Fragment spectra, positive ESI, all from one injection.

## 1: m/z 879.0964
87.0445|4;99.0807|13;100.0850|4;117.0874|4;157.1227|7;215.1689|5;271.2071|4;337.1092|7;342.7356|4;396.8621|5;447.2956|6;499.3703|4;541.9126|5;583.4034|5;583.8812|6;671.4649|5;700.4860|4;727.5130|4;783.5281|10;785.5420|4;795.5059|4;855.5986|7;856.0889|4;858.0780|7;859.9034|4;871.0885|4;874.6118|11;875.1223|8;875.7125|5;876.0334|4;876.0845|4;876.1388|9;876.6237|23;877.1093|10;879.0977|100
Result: Small ions: 99.0807 C6H11O+, 87.0445 C4H7O2+. It comes off at 10.0 min.

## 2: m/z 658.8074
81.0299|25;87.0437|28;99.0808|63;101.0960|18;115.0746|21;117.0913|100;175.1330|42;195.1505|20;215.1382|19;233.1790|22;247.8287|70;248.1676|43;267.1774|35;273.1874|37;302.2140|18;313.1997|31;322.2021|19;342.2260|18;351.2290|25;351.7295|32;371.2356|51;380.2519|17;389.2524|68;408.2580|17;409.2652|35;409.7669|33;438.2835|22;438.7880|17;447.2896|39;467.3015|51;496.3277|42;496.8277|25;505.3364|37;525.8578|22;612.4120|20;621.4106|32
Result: Small ions: 117.0913 C6H13O2+, 101.0960 C6H13O+, 99.0808 C6H11O+, 87.0437 C4H7O2+. It comes off at 10.0 min.

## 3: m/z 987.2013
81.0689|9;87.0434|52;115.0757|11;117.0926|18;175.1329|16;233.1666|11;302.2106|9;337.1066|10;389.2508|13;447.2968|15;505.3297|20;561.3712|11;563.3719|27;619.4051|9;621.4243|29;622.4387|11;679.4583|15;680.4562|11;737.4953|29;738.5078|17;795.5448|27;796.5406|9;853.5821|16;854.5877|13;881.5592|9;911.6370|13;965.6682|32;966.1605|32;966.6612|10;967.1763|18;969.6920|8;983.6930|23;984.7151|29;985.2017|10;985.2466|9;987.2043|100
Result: Small ions: 115.0757 C6H11O2+, 87.0434 C4H7O2+. It comes off at 10.1 min.

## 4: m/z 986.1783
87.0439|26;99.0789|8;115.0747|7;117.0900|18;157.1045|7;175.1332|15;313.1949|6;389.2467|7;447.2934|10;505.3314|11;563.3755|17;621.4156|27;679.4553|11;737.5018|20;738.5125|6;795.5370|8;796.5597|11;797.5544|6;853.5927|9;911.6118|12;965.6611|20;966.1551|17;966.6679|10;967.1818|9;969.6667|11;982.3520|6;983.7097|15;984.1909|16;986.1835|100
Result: Small ions: 115.0747 C6H11O2+, 87.0439 C4H7O2+. It comes off at 10.1 min.

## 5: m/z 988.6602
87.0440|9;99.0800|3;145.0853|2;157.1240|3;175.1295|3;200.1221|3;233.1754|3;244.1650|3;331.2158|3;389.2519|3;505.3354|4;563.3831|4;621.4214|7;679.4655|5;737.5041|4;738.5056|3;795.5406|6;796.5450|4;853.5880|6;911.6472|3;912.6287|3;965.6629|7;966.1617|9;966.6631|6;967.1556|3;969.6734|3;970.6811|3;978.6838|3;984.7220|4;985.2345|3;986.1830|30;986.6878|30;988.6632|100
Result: Small ions: 145.0853 C7H13O3+, 99.0800 C6H11O+, 87.0440 C4H7O2+. It comes off at 10.1 min.

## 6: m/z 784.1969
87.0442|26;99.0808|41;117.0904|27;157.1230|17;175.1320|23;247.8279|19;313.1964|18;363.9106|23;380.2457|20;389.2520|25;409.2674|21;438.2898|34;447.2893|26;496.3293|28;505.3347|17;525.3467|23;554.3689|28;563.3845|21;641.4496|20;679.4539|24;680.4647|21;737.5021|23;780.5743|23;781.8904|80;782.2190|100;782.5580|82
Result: Small ions: 117.0904 C6H13O2+, 99.0808 C6H11O+, 87.0442 C4H7O2+. It comes off at 10.1 min.

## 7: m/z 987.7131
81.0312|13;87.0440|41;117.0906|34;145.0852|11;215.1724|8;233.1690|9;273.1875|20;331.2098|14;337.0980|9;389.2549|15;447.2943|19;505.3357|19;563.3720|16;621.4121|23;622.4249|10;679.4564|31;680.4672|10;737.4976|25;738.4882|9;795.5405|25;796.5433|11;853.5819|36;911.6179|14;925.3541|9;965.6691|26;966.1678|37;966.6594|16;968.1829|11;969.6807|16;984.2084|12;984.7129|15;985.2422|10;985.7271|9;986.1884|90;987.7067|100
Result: Small ions: 145.0852 C7H13O3+, 117.0906 C6H13O2+, 87.0440 C4H7O2+. It comes off at 10.1 min.

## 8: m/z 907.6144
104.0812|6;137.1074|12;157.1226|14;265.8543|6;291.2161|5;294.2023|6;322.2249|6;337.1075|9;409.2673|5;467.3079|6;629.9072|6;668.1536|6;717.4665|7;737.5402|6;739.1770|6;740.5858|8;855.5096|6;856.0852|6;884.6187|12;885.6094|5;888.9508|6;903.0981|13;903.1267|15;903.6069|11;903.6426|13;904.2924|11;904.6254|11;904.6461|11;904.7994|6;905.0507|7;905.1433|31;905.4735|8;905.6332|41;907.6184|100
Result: Small ions: 157.1226 C9H17O2+, 137.1074 C8H13N2+, 104.0812 C3H10N3O+. It comes off at 10.2 min.

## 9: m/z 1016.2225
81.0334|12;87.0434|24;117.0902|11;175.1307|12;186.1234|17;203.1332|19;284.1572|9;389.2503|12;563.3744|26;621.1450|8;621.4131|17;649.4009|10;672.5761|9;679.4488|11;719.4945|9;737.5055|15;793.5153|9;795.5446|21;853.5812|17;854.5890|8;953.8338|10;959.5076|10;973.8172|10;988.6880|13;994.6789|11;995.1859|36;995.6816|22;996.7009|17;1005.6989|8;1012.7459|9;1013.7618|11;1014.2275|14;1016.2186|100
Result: Small ions: 87.0434 C4H7O2+, 81.0334 C5H5O+. It comes off at 10.2 min.

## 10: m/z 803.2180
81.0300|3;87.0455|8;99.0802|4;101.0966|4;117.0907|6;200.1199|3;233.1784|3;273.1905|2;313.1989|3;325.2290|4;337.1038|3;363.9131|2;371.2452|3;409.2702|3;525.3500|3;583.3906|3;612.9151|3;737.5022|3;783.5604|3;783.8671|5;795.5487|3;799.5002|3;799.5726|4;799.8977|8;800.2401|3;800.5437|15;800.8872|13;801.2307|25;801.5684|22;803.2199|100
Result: Small ions: 117.0907 C6H13O2+, 99.0802 C6H11O+. It comes off at 10.2 min.

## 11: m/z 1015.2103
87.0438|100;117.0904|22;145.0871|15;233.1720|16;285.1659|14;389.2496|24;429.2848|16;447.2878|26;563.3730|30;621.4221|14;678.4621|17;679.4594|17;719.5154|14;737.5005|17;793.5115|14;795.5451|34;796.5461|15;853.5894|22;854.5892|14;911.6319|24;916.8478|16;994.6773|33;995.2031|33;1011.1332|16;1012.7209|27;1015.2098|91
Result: Losses from the precursor: HF to 995.2031. Small ions: 117.0904 C6H13O2+, 87.0438 C4H7O2+. It comes off at 10.2 min.

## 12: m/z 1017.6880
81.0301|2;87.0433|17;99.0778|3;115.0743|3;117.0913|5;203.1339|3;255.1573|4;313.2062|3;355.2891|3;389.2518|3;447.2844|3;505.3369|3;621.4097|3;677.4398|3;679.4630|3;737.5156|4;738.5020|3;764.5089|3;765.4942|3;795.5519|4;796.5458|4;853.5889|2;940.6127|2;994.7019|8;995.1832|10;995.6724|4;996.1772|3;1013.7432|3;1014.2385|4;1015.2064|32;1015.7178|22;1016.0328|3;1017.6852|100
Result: Small ions: 117.0913 C6H13O2+, 87.0433 C4H7O2+. It comes off at 10.3 min.

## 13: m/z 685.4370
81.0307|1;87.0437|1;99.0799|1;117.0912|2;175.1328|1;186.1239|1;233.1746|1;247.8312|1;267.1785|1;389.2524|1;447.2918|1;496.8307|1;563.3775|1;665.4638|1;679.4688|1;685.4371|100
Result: Best ion formula, uncertain: C42H63NaO4P+. Another ion of the same compound would help confirm this. It comes off at 10.3 min.

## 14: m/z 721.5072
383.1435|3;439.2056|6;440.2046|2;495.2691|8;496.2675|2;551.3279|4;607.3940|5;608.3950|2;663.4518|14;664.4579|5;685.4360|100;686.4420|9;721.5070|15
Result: Best ion formula, uncertain: C44H70N2O4P+. Another ion of the same compound would help confirm this. Some main peaks are unassigned, so the spectrum may be mixed. It comes off at 10.3 min.

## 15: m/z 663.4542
87.0441|5;147.1167|4 C11H15+;177.1213|3;214.1415|4;247.8256|3;251.0510|8;273.2011|3;302.1245|3;307.1045|4;309.2758|12;311.2919|5;327.0775|31 C18H16O4P+;337.1037|4;340.2347|3;383.1418|28;384.1512|8;439.2035|40 C26H32O4P+;440.1787|4;440.2121|5;447.3047|5;470.5423|3;495.1891|4;495.2667|57 C30H40O4P+ (loss of C12H24);496.2668|20;497.2900|5;527.4070|3;551.3302|63;551.4543|3;552.3308|18;553.3357|4;607.3900|33 C38H56O4P+ (loss of C4H8);608.3959|18 C38H57O4P+•;637.3719|3;661.4069|6;661.4590|6;663.4562|100 C42H64O4P+ (precursor)
Result: Likely Tris(2,4-di-tert-butylphenyl)phosphate, CC(C)(C)c1ccc(OP(=O)(Oc2ccc(C(C)(C)C)cc2C(C)(C)C)Oc2ccc(C(C)(C)C)cc2C(C)(C)C)c(C(C)(C)C)c1 (C42H63O4P, [M+H]+). Class: Organic phosphoric acids and derivatives. It comes off at 10.3 min.
Candidates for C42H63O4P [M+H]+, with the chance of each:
- Tris(2,4-di-tert-butylphenyl)phosphate, CC(C)(C)c1ccc(OP(=O)(Oc2ccc(C(C)(C)C)cc2C(C)(C)C)Oc2ccc(C(C)(C)C)cc2C(C)(C)C)c(C(C)(C)C)c1: 80%
- other: 20%

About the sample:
Species: Homo sapiens
MS platform: maXis
Material: feces
Title: Danone fermentation study
